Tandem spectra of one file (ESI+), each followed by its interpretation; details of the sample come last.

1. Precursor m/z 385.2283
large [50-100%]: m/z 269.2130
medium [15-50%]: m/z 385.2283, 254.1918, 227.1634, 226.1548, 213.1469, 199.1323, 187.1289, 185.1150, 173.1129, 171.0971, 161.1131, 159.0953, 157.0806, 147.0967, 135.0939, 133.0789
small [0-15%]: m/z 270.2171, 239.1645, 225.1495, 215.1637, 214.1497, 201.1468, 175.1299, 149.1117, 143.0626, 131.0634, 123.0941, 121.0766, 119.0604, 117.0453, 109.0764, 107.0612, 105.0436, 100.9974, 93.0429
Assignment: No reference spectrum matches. No confident formula. By mass alone: 119.0604 C7H7N2+, 109.0764 C6H9N2+. RT = 5.3 min

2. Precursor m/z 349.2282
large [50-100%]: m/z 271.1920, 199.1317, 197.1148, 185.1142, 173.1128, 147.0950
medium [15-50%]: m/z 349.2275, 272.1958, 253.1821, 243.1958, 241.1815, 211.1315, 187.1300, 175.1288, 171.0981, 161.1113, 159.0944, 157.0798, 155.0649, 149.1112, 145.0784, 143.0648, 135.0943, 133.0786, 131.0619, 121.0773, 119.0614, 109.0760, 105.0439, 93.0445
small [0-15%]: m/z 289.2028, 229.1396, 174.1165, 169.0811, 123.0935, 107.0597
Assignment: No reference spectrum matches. No confident formula. By mass alone: 109.0760 C6H9N2+, 107.0597 C6H7N2+, 105.0439 C6H5N2+, 93.0445 C5H5N2+. RT = 5.2 min

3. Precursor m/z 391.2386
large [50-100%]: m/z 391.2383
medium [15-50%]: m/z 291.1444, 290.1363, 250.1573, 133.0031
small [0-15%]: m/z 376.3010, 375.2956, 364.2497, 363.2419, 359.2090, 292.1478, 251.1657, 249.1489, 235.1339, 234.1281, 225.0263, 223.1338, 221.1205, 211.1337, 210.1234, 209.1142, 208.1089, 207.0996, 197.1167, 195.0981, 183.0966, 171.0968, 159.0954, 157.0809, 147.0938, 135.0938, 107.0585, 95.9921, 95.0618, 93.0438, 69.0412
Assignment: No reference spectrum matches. No confident formula. Losses from the precursor: CO to 363.2419. By mass alone: 93.0438 C5H5N2+. RT = 5.4 min

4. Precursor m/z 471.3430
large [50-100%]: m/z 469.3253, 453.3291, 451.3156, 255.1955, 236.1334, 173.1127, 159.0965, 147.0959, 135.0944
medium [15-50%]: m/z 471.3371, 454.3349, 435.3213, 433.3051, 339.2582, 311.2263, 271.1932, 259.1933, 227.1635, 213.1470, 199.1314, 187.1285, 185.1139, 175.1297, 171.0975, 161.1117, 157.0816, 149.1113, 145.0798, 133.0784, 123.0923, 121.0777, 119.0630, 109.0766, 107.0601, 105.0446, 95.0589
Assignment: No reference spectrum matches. No confident formula. Losses from the precursor: 2 H2O to 435.3213. By mass alone: 123.0923 C7H11N2+, 109.0766 C6H9N2+, 107.0601 C6H7N2+, 105.0446 C6H5N2+. RT = 5.3 min

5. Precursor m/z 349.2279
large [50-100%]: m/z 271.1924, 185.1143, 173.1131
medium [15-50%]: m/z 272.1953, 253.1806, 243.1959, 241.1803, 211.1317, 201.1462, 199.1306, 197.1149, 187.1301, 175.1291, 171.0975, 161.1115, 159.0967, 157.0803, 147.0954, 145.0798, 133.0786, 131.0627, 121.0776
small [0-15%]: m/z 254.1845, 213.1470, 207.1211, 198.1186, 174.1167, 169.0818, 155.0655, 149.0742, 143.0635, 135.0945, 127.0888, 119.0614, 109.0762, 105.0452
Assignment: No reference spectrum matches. No confident formula. By mass alone: 109.0762 C6H9N2+, 105.0452 C6H5N2+. RT = 5.2 min

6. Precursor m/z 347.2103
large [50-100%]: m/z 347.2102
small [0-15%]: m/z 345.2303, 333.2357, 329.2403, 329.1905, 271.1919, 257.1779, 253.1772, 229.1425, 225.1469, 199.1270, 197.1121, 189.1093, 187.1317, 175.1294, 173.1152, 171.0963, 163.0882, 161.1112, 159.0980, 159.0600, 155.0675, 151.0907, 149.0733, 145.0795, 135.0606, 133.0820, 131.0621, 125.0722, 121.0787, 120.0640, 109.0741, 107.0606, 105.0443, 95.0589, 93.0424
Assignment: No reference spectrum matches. No confident formula. By mass alone: 107.0606 C6H7N2+, 105.0443 C6H5N2+. RT = 4.9 min

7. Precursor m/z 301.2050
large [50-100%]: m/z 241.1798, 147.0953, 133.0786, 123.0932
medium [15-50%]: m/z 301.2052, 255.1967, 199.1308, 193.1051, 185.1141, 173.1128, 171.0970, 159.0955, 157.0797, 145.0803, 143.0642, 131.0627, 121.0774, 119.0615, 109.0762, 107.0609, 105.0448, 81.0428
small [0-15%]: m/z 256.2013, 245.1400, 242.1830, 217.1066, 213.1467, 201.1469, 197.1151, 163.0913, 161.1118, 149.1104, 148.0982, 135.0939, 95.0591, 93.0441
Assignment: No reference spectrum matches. No confident formula. By mass alone: 109.0762 C6H9N2+, 93.0441 C5H5N2+. RT = 5.0 min

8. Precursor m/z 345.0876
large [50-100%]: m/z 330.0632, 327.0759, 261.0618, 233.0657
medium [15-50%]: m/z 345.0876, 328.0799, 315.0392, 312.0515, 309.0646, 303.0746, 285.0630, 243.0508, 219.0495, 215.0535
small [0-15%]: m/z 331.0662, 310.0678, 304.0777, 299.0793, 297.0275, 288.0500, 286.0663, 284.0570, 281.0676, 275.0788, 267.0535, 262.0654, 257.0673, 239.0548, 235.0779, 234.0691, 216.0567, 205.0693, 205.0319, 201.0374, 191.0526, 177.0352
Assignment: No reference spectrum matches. Formula candidates: C12H17N4O6S+ 0.29. Losses from the precursor: H2O to 327.0759, 2 H2O to 309.0646. RT = 5.4 min

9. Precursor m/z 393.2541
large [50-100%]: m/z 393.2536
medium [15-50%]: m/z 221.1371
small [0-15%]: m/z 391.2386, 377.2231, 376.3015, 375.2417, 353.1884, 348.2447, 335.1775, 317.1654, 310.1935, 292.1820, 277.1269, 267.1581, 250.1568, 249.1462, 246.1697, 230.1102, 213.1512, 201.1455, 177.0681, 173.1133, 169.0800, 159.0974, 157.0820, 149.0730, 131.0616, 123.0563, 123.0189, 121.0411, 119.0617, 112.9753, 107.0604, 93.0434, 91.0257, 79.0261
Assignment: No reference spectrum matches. No confident formula. By mass alone: 123.0189 C5H3N2O2+, 107.0604 C6H7N2+. RT = 4.8 min

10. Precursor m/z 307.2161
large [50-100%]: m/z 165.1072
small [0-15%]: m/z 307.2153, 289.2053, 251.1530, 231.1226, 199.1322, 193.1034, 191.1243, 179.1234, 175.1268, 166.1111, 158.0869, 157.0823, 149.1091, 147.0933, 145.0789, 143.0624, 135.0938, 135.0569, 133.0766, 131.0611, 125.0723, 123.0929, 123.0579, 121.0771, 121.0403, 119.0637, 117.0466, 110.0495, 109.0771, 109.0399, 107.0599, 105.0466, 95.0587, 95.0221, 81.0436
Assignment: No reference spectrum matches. No confident formula. By mass alone: 107.0599 C6H7N2+. RT = 4.9 min

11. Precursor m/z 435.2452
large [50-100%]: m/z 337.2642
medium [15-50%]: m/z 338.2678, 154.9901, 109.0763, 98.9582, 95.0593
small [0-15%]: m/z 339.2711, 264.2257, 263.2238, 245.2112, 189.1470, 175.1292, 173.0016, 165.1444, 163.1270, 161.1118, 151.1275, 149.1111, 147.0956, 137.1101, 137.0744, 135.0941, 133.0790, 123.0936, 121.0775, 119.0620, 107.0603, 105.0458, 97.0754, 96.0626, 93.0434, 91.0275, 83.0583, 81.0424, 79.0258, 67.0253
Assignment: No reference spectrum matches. No confident formula. By mass alone: 109.0763 C6H9N2+, 107.0603 C6H7N2+. RT = 5.0 min

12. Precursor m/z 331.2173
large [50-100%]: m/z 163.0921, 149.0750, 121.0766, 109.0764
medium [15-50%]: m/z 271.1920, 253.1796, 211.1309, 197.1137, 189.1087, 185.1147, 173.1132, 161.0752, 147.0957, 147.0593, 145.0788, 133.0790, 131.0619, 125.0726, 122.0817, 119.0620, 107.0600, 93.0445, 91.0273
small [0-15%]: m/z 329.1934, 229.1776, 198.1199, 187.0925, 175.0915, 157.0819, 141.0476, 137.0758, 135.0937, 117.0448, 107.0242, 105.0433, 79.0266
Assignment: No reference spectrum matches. No confident formula. By mass alone: 117.0448 C7H5N2+, 109.0764 C6H9N2+, 107.0600 C6H7N2+, 93.0445 C5H5N2+. RT = 4.9 min

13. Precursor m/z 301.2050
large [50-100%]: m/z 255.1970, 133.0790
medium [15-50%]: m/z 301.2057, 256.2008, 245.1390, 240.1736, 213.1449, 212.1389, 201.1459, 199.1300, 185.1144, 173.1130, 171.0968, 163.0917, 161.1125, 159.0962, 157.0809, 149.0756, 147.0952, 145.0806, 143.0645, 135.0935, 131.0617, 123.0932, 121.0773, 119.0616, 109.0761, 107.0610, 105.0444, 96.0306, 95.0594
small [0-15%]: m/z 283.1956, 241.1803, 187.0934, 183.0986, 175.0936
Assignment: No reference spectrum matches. No confident formula. By mass alone: 109.0761 C6H9N2+. RT = 5.2 min

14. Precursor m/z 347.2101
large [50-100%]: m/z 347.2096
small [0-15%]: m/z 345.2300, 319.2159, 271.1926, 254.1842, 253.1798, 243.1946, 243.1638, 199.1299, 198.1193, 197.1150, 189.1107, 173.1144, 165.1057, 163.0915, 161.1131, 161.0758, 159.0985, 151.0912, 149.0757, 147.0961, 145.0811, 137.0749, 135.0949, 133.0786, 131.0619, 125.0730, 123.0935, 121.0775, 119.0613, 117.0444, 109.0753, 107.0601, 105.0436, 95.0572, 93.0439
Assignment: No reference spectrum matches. No confident formula. By mass alone: 117.0444 C7H5N2+, 109.0753 C6H9N2+, 107.0601 C6H7N2+, 93.0439 C5H5N2+. RT = 4.9 min

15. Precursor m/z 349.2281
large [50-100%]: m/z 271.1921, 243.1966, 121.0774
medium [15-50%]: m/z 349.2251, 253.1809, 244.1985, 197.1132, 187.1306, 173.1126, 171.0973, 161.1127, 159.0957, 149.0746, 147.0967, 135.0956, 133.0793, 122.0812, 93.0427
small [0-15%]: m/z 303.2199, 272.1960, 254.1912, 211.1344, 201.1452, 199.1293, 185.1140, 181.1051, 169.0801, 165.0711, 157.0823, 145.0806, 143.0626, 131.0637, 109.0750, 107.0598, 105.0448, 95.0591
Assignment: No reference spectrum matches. No confident formula. By mass alone: 107.0598 C6H7N2+, 105.0448 C6H5N2+. RT = 5.1 min

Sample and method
Species named by the depositors: Several mushrooms species
Acquired on: impact HD
Setting: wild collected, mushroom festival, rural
Material: mushroom fruiting body tissue
Extract: methanol
Study: Mount Pisgah Mushrooms 2019 Samples
Repository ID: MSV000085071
